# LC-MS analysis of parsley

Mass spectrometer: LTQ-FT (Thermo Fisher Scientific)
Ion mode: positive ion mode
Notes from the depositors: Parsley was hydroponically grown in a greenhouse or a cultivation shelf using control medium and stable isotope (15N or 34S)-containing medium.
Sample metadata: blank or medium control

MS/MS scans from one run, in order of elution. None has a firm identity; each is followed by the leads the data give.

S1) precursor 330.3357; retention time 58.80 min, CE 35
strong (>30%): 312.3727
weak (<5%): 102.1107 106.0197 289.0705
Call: Best ion formula, uncertain: C20H44NO2+. Some main peaks are unassigned, so the spectrum may be mixed.

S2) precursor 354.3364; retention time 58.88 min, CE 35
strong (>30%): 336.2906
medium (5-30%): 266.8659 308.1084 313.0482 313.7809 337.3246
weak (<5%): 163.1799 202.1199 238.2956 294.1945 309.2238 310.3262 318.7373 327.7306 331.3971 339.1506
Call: Best ion formula, uncertain: C22H44NO2+. Some main peaks are unassigned, so the spectrum may be mixed.

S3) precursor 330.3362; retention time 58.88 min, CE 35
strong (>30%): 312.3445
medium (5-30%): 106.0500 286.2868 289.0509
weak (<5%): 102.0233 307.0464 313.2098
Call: Best ion formula, uncertain: C20H44NO2+. Some main peaks are unassigned, so the spectrum may be mixed.

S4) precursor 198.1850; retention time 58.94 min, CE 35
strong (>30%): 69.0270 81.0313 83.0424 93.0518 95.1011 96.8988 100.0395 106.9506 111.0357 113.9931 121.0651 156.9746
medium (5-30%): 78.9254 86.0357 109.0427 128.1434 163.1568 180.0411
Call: By mass alone: 128.1434 C8H18N+. No confident formula. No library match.

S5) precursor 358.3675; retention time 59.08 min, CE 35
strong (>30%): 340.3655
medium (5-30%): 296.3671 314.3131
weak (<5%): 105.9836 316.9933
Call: Best ion formula, uncertain: C22H48NO2+. Some main peaks are unassigned, so the spectrum may be mixed.

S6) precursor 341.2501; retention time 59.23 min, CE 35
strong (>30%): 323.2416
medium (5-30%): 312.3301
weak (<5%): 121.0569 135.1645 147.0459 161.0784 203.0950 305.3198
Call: Candidate ion formulas, none certain: C20H37O2S+ (34% of fragment height). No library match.

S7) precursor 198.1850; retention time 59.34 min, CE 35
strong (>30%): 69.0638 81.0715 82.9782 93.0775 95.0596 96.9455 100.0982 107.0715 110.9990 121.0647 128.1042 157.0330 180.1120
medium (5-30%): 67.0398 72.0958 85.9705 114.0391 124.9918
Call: Best ion formula, uncertain: C12H24NO+. Some main peaks are unassigned, so the spectrum may be mixed.

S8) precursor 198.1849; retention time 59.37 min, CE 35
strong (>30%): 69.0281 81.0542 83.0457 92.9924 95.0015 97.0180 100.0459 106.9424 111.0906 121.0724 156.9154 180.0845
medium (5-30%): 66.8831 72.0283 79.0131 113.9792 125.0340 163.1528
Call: Best ion formula, uncertain: C12H24NO+. Some main peaks are unassigned, so the spectrum may be mixed.

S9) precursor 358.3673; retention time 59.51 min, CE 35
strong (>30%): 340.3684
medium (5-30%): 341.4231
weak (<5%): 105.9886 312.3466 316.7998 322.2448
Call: Best ion formula, uncertain: C22H48NO2+. Some main peaks are unassigned, so the spectrum may be mixed.

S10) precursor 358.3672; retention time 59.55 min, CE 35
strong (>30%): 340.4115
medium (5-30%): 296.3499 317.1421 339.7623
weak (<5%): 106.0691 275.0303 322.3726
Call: Best ion formula, uncertain: C22H48NO2+. Some main peaks are unassigned, so the spectrum may be mixed.

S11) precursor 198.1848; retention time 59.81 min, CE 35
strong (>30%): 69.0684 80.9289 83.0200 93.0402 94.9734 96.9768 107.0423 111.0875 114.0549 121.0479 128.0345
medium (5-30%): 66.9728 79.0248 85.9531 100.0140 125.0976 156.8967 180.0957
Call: Best ion formula, uncertain: C12H24NO+. Some main peaks are unassigned, so the spectrum may be mixed.

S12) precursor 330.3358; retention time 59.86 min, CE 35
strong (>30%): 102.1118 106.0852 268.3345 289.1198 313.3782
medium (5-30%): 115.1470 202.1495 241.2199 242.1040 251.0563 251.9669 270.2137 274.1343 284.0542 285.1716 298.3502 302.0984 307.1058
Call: Best ion formula, uncertain: C20H44NO2+. This scan alone may not settle the call.

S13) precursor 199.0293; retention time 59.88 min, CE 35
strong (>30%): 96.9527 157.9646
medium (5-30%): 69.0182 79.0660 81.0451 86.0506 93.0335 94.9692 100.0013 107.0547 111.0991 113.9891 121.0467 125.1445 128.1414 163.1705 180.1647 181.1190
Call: By mass alone: 81.0451 C4H5N2+. No confident formula. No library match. The spectrum may be mixed.

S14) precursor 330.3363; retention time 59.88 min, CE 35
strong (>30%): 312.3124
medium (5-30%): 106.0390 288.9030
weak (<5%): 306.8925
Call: Best ion formula, uncertain: C20H44NO2+. Some main peaks are unassigned, so the spectrum may be mixed.

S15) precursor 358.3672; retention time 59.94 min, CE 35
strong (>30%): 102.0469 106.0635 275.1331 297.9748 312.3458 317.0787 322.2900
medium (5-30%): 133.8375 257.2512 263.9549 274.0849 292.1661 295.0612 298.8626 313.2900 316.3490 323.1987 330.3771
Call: Best ion formula, uncertain: C22H48NO2+. Some main peaks are unassigned, so the spectrum may be mixed.

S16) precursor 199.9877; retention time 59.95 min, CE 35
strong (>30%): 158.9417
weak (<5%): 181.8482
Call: Reads as inorganic or metal-containing ion. This scan alone may not settle the call. The spectrum may be mixed.

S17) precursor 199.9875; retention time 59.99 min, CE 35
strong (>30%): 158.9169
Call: Reads as inorganic or metal-containing ion. This scan alone may not settle the call.

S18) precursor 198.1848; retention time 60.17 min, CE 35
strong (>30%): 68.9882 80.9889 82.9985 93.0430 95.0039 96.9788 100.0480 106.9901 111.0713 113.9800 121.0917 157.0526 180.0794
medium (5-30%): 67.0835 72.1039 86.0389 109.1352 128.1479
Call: Best ion formula, uncertain: C12H24NO+. Some main peaks are unassigned, so the spectrum may be mixed. The spectrum may be mixed.

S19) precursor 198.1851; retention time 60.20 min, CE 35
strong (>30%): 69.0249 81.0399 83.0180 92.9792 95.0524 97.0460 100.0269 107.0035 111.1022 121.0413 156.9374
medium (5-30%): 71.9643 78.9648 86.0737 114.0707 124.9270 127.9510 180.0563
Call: Best ion formula, uncertain: C12H24NO+. Some main peaks are unassigned, so the spectrum may be mixed. The spectrum may be mixed.

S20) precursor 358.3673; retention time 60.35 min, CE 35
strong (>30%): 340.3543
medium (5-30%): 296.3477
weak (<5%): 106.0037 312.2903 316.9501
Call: Best ion formula, uncertain: C22H48NO2+.

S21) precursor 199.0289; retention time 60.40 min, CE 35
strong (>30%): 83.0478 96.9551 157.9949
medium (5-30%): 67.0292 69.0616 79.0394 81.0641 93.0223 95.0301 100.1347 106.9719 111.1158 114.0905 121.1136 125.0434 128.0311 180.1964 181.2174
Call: By mass alone: 79.0394 C2H7O3+, 67.0292 C3H3N2+. No confident formula. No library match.

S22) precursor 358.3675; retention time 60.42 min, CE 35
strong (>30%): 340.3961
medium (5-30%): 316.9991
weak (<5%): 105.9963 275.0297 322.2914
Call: Best ion formula, uncertain: C22H48NO2+. Some main peaks are unassigned, so the spectrum may be mixed.

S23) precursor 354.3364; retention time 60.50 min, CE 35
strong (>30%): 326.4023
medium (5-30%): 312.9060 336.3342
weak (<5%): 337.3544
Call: Best ion formula, uncertain: C22H44NO2+. Some main peaks are unassigned, so the spectrum may be mixed.

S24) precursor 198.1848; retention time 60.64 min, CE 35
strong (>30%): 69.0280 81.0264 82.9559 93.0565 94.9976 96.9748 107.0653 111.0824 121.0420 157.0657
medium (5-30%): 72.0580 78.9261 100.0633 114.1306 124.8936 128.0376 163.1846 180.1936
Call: Best ion formula, uncertain: C12H24NO+. This scan alone may not settle the call. Some main peaks are unassigned, so the spectrum may be mixed.

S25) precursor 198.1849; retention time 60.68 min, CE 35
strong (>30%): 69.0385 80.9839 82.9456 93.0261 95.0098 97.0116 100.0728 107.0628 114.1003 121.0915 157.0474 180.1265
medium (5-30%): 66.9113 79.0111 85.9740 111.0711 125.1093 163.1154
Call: Best ion formula, uncertain: C12H24NO+. Some main peaks are unassigned, so the spectrum may be mixed.
